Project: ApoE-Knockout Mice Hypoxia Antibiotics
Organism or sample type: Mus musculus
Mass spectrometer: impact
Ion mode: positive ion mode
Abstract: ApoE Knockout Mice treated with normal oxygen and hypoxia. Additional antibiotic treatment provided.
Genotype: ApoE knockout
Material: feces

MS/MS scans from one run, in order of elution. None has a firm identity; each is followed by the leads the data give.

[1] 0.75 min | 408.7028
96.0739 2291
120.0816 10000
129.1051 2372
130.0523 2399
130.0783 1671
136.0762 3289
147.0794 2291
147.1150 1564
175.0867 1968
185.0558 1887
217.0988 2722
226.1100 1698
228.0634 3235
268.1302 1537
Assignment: By mass alone: 120.0816 C8H10N+. Formula: undetermined. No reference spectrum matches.

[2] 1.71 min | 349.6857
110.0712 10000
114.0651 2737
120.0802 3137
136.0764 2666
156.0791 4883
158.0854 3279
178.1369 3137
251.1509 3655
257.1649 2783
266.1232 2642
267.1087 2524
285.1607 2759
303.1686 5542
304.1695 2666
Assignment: By mass alone: 114.0651 C4H8N3O+. Formula: undetermined. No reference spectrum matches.

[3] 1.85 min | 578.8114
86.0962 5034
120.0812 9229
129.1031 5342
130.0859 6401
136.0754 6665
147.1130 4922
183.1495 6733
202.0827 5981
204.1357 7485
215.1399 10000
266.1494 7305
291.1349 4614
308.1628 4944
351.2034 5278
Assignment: By mass alone: 120.0812 C8H10N+, 86.0962 C5H12N+. Formula: undetermined. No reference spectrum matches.
